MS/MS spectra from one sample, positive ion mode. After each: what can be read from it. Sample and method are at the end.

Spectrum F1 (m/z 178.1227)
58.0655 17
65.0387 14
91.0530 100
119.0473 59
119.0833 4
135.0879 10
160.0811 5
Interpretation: Ranked ion formulas (unconfirmed): C11H16NO+ (51% of fragment height). The first would be C11H15NO as [M+H]+. Under C11H16NO+: assigned ions: 119.0473 C8H7O+, 91.0530 C7H7+, 65.0387 C5H5+, 58.0655 C3H8N+. RT 0.1 min.

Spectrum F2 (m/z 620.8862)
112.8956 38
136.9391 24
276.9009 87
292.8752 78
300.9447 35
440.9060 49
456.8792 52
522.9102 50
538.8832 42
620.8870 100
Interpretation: Likely inorganic or metal-containing ion. RT 0.4 min.

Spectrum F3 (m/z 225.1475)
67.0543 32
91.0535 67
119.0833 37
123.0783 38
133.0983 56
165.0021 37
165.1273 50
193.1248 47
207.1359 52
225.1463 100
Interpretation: Composition C13H21O3+; not identified further. RT 0.5 min.

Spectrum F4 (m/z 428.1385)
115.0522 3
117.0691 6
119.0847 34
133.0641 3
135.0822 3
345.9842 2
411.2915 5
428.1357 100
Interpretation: Unassigned. RT 0.6 min.

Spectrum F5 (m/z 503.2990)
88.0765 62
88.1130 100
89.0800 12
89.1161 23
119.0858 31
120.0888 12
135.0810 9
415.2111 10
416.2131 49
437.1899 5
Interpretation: Low-mass fragments fit 119.0858 C9H11+, 88.1130 C5H14N+, 88.0765 C4H10NO+. RT 0.7 min.

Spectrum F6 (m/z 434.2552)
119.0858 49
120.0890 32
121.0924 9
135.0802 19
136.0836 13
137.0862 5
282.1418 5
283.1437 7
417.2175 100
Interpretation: Low-mass fragments fit 119.0858 C9H11+. RT 0.8 min.

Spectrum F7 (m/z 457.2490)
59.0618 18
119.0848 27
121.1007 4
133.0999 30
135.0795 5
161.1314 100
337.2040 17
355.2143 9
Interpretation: Low-mass fragments fit 59.0618 C2H7N2+. Ranked ion formulas (unconfirmed): C29H33N2O3+ (95% of fragment height). RT 0.9 min.

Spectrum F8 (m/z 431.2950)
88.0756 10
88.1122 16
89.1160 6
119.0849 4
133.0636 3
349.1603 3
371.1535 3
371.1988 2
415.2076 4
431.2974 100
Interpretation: Best ion formula, uncertain: C21H44NaO7+. Another ion of the same compound would help confirm this. RT 1.0 min.

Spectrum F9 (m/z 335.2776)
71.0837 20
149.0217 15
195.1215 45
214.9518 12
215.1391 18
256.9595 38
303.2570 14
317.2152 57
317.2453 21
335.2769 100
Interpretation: Low-mass fragments fit 71.0837 C5H11+. RT 1.3 min.

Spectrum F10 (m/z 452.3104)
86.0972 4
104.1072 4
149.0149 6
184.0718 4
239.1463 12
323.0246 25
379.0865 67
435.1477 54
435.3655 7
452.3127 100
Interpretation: Best ion formula, uncertain: C22H47NO6P+. Some main peaks are unassigned, so the spectrum may be mixed. RT 1.3 min.

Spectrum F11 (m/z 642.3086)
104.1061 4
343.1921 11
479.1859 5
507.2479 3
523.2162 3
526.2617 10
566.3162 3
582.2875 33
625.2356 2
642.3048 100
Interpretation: Mass differences fit C2H4O2 to 582.2875. Low-mass fragments fit 104.1061 C5H14NO+. Ranked ion formulas (unconfirmed): C31H48NO13+ (90% of fragment height). RT 1.3 min.

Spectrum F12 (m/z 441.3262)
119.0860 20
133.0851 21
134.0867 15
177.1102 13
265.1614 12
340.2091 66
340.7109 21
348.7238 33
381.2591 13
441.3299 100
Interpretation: Unknown. RT 1.4 min.

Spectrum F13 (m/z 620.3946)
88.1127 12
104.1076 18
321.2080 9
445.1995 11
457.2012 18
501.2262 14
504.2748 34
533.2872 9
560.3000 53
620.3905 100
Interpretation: Best ion formula, uncertain: C31H59NO9P+. RT 1.7 min.

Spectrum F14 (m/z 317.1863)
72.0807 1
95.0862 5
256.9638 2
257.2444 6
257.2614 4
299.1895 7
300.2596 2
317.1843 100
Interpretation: Low-mass fragments fit 95.0862 C7H11+, 72.0807 C4H10N+. RT 2.2 min.

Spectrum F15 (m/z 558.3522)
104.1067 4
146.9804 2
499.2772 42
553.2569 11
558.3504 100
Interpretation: Probably LPC 19:1, C27H54NO7P, as [M+Na]+. RT 2.3 min.
Fragment ions: m/z 558.3504 precursor; m/z 499.2772 C24H45NaO7P+ loss of C3H9N; m/z 146.9804 C2H5NaO4P+; m/z 104.1067 C5H14NO+

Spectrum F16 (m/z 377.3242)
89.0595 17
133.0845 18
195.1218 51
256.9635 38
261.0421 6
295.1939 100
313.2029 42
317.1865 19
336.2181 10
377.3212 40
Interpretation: Likely formula C21H44O5 ([M+H]+, ion C21H45O5+). RT 2.3 min.

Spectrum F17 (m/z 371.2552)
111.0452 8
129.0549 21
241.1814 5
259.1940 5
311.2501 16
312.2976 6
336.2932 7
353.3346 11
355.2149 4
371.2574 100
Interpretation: Best ion formula, uncertain: C24H35O3+. This spectrum alone may not be enough to confirm it. RT 2.3 min.

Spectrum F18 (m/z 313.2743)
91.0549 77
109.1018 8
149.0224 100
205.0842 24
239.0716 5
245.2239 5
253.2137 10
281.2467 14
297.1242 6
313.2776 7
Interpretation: Mass differences fit CH4O to 281.2467. Low-mass fragments fit 109.1018 C8H13+. RT 2.4 min.

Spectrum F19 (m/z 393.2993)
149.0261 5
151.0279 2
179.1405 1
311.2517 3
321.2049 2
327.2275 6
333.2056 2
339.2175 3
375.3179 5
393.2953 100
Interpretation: Composition C22H42NaO4+; not identified further. Another ion of the same compound would help confirm this. RT 2.4 min.

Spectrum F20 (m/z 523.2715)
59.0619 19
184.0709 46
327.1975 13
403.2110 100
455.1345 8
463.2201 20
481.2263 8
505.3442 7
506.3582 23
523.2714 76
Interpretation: Low-mass fragments fit 59.0619 C2H7N2+. RT 2.4 min.

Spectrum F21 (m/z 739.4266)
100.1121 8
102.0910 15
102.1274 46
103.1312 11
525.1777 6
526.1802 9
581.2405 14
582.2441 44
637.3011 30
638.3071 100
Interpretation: Low-mass fragments fit 102.1274 C6H16N+, 100.1121 C6H14N+. RT 2.7 min.

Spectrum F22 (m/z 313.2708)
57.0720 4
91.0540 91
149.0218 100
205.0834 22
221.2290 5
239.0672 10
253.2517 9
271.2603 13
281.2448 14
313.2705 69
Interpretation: Mass differences fit CH4O to 281.2448, C2H2O to 271.2603. RT 3.1 min.

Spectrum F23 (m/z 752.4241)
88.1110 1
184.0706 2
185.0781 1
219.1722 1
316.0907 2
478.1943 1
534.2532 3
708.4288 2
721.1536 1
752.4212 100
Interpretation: Mass differences fit CO2 to 708.4288. Low-mass fragments fit 88.1110 C5H14N+. RT 3.6 min.

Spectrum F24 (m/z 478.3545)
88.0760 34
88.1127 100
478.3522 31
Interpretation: Low-mass fragments fit 88.1127 C5H14N+, 88.0760 C4H10NO+. Ranked ion formulas (unconfirmed): C28H48NO5+ (95% of fragment height). RT 4.0 min.

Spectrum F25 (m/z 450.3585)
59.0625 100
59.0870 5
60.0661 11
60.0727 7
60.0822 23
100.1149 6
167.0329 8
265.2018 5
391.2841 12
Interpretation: Mass differences fit C3H9N to 391.2841. Low-mass fragments fit 60.0822 C3H10N+, 59.0870 C4H11+. RT 4.1 min.

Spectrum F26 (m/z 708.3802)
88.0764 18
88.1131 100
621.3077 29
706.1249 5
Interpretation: Low-mass fragments fit 88.1131 C5H14N+, 88.0764 C4H10NO+. Ranked ion formulas (unconfirmed): C33H58NO15+ (91% of fragment height). RT 4.8 min.

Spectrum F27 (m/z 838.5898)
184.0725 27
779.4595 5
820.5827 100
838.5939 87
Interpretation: Best ion formula, uncertain: C47H85NO9P+. Another ion of the same compound would help confirm this. RT 5.0 min.
Fragment ions: m/z 838.5939 precursor; m/z 820.5827 C47H83NO8P+ loss of H2O; m/z 184.0725 C5H15NO4P+

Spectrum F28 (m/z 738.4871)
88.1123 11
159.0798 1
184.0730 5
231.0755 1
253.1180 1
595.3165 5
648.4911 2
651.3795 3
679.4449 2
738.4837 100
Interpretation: Low-mass fragments fit 88.1123 C5H14N+. RT 5.4 min.

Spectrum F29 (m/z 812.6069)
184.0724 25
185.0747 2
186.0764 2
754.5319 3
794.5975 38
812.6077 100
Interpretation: Best ion formula, uncertain: C46H85NO8P+. What was isolated is the M+2 isotope of that ion. RT 5.7 min.

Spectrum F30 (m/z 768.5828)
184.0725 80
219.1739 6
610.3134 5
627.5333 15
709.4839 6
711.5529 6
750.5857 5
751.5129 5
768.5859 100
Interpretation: Likely formula C44H82NO7P ([M+H]+, ion C44H83NO7P+). RT 5.7 min.
Fragment ions: m/z 768.5859 precursor; m/z 627.5333 C41H71O4+; m/z 219.1739 C15H23O+; m/z 184.0725 C5H15NO4P+

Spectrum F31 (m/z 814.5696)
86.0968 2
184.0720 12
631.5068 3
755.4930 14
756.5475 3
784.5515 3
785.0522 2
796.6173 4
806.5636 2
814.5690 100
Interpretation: Likely formula C46H82NO7P ([M+Na]+, ion C46H82NNaO7P+). Likely class: Glycerophospholipids. RT 6.3 min.
Fragment ions: m/z 814.5690 precursor; m/z 784.5515 C45H80NNaO6P+ loss of CH2O; m/z 755.4930 C43H73NaO7P+ loss of C3H9N; m/z 86.0968 C5H12N+

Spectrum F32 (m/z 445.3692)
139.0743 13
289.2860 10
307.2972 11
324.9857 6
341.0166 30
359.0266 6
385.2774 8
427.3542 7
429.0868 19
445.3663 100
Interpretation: Likely siloxane background ion. RT 6.7 min.

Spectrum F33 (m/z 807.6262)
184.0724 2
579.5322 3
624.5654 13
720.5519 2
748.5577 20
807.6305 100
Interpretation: A weak lead: SM 40:2;O2, C45H89N2O6P, [M+Na]+. This scan alone may not settle the call. RT 7.4 min.
Fragment ions: m/z 807.6305 precursor; m/z 748.5577 C42H80NNaO6P+ loss of C3H9N

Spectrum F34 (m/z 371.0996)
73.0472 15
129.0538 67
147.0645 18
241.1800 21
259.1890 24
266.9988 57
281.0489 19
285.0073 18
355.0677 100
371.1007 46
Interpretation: Unassigned. RT 8.7 min.

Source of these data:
Run type: pooled QC
Study: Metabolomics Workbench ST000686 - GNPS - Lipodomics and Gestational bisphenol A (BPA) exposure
Keywords: Metabolomics Workbench, ST000686, MS analysis
